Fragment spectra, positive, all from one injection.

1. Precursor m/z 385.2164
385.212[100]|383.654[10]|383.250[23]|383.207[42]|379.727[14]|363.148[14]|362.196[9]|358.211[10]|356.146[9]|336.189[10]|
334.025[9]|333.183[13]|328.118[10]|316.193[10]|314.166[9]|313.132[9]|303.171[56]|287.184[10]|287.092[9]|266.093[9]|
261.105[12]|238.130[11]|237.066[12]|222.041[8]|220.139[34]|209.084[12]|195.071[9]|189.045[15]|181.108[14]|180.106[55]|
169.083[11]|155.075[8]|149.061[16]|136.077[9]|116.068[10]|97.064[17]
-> Ion formula probably C22H29N2O4+. This scan alone may not settle the call. Elutes at 198 s.

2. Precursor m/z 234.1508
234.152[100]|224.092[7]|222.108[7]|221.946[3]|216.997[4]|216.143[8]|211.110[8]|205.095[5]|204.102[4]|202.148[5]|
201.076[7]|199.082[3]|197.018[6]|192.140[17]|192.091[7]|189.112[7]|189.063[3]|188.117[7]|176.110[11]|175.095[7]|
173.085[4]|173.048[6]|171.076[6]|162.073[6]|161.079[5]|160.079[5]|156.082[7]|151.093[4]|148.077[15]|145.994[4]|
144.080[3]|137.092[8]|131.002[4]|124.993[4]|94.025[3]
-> Mass differences fit C2H2O to 192.140. Candidate ion formulas, none certain: C11H24NO2S+ (score 0.23, explains 30%). Elutes at 203 s.

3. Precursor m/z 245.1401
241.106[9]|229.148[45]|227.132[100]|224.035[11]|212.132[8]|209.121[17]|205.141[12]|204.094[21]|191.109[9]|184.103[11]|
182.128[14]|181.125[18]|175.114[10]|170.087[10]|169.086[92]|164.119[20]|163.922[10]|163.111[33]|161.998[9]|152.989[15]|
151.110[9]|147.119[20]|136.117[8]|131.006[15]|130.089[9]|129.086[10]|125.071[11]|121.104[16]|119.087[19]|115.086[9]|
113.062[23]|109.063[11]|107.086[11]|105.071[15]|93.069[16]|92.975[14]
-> Ion formula probably C12H21O5+. This spectrum alone may not be enough to confirm it. Elutes at 205 s.

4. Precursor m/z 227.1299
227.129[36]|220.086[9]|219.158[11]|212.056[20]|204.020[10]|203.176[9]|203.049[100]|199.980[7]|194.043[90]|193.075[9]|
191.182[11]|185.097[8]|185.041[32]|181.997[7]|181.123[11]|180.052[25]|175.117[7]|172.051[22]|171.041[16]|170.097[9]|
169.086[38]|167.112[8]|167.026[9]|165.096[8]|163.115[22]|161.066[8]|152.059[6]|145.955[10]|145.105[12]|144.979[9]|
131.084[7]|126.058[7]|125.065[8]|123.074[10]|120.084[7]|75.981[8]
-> Ion formula probably C12H19O4+. This scan alone may not settle the call. Much of the strong signal is not assigned to this ion. Elutes at 207 s.

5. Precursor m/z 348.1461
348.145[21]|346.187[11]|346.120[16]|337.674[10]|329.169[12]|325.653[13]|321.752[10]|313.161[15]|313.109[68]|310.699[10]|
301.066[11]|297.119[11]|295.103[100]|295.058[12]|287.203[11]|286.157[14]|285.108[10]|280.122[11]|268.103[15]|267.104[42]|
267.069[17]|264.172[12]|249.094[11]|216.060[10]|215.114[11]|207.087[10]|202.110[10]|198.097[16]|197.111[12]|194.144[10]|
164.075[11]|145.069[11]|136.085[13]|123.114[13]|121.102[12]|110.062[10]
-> Ion formula probably C18H22NO6+. Elutes at 207 s.

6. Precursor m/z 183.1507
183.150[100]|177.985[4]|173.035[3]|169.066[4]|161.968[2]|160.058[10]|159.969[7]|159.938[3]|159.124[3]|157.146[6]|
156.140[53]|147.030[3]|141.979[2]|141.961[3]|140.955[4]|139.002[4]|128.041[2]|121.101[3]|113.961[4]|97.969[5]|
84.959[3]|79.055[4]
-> Composition C10H19N2O+; not identified further. This scan alone may not settle the call. Elutes at 208 s.

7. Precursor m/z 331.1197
313.112[16]|297.102[7]|296.100[17]|295.155[4]|295.097[100] "C18H15O4+ loss of 2 H2O"|285.111[8] "C17H17O4+ loss of CH2O2"|283.117[4]|278.087[4]|277.087[10] "C18H13O3+ loss of 3 H2O"|272.093[5]|
268.108[8]|267.103[79] "C17H15O3+ loss of CH2O2 + H2O"|249.091[14] "C17H13O2+ loss of CH6O4"|240.112[6]|231.082[7] "C17H11O+"|227.120[5]|226.094[13]|225.096[20]|221.099[27]|219.252[4]|
212.155[4]|210.066[11]|207.078[6] "C15H11O+"|182.077[6]|179.088[9]|177.071[6] "C14H9+"|165.066[4]|155.066[5]|147.080[4] "C10H11O+"|147.040[4]|
145.067[7]|132.052[4]|124.078[4]|121.030[5]|119.085[7] "C9H11+"|107.087[4] "C8H11+"
-> Ion formula probably C18H19O6+. Estimated probability 0.71. Elutes at 208 s.
Structure candidates for C18H18O6 [M+H]+, most likely first: CC(=Cc1cc(C=C(C)C(=O)O)cc(C=C(C)C(=O)O)c1)C(=O)O 0.09; CC(=CC(=O)O)c1cc(C(C)=CC(=O)O)cc(C(C)=CC(=O)O)c1 0.07; Cc1c(C=CC(=O)O)c(C)c(C=CC(=O)O)c(C)c1C=CC(=O)O 0.04; O=C(O)CCc1ccc(O)c(-c2cc(CCC(=O)O)ccc2O)c1 0.03; 4,5,6-tris(prop-2-enyl)benzene-1,2,3-tricarboxylic acid, C=CCc1c(CC=C)c(C(=O)O)c(C(=O)O)c(C(=O)O)c1CC=C 0.03; none of these 0.74

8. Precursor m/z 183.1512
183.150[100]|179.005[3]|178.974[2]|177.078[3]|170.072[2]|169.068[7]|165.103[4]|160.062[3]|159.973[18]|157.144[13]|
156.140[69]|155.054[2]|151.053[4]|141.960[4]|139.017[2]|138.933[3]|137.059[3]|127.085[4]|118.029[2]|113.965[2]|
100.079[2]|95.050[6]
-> Composition C10H19N2O+; not identified further. This scan alone may not settle the call. Much of the strong signal is not assigned to this ion. Elutes at 208 s.

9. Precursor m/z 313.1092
313.110[20] "C18H17O5+ (precursor)"|305.172[4]|296.249[5]|296.102[16]|295.098[100] "C18H15O4+ loss of H2O"|291.099[6]|277.081[13]|276.131[5]|268.106[12]|267.104[23] "C17H15O3+ loss of CH2O2"|
266.255[5]|265.253[15]|253.083[7] "C16H13O3+ loss of C2H4O2"|249.093[25] "C17H13O2+ loss of CH2O2 + H2O"|247.239[5]|243.172[4]|241.187[5]|231.079[16] "C17H11O+ loss of CH6O4"|225.093[12]|221.097[14] "C16H13O+ loss of C2H4O4"|
207.081[12] "C15H11O+"|203.087[6] "C16H11+"|195.104[5]|193.109[5]|178.077[6]|167.032[5] "C8H7O4+"|160.122[5]|155.078[5]|151.042[4]|147.048[8]|
139.098[5]|107.048[5] "C7H7O+"|99.057[5]|97.099[6]|93.065[4]|81.070[10] "C6H9+"
-> C18H17O5+; most likely C18H16O5 as [M+H]+. No structure assigned. Estimated probability 0.80. Elutes at 209 s.

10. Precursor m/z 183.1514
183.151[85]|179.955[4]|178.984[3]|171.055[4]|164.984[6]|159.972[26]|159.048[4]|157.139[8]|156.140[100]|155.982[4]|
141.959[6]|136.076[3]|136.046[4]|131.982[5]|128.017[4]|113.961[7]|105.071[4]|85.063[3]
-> Mass differences fit HCN to 156.140. Fragments with one fitting formula: 156.140 C9H18NO+. Elutes at 210 s.

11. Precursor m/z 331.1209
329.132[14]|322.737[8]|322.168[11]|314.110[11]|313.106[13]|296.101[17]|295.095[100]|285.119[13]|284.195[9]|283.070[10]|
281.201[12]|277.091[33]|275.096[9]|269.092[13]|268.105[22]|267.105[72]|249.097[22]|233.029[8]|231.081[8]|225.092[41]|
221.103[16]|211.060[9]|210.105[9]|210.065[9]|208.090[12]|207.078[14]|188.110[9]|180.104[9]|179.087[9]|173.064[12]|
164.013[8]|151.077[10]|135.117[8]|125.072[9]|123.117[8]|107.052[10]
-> Ion formula probably C18H19O6+. This scan alone may not settle the call. Elutes at 211 s.

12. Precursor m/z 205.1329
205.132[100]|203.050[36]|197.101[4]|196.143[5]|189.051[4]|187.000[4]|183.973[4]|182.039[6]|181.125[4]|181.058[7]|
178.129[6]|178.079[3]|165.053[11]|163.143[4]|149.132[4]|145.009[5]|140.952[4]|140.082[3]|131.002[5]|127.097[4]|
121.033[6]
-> Ion formula probably C10H18N2NaO+. This scan alone may not settle the call. Elutes at 212 s.

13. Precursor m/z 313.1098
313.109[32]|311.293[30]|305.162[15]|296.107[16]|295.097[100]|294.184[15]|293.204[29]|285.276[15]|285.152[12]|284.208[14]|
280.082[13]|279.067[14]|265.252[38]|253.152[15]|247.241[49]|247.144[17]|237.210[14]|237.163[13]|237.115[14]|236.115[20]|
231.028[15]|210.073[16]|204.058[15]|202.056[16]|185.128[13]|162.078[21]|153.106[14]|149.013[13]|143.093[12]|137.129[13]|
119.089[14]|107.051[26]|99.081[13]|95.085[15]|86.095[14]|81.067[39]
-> Mass differences fit H2O to 295.097. Fragments with one fitting formula: 86.095 C5H12N+. Elutes at 213 s.

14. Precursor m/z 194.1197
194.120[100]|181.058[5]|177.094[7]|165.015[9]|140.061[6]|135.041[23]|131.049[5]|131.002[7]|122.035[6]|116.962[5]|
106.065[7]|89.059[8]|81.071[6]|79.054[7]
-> Ion formula probably C11H16NO2+. This scan alone may not settle the call. Elutes at 216 s.

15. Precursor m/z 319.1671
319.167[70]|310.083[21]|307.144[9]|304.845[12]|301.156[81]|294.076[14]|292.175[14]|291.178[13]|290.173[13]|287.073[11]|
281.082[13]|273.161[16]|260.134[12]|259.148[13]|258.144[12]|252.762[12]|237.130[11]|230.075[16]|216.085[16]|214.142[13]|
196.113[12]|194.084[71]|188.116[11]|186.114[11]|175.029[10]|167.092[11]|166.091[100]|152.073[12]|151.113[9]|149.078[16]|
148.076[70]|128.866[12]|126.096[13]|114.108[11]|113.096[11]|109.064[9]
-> Ion formula probably C17H23N2O4+. Much of the strong signal is not assigned to this ion. Elutes at 217 s.

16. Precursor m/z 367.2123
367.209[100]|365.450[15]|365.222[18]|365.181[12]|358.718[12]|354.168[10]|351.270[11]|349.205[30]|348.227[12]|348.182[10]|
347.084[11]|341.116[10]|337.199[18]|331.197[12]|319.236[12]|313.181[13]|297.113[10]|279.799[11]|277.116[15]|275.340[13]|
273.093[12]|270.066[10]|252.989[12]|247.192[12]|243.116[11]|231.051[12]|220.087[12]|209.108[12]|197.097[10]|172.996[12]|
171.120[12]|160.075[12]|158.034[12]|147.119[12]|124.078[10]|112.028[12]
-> Ion formula probably C20H31O6+. This scan alone may not settle the call. Much of the strong signal is not assigned to this ion. Elutes at 217 s.

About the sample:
Sample origin: Mus musculus
Acquired on: maXis
Preparation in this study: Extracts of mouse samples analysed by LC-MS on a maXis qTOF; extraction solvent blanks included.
Study design: Mouse liver samples from models of steatohepatitis progressing to hepatocellular carcinoma (MUP-uPA diet model and STAM model) with different immune-deficient genotypes. Metabolomics compares genotypes against wild type.
Study: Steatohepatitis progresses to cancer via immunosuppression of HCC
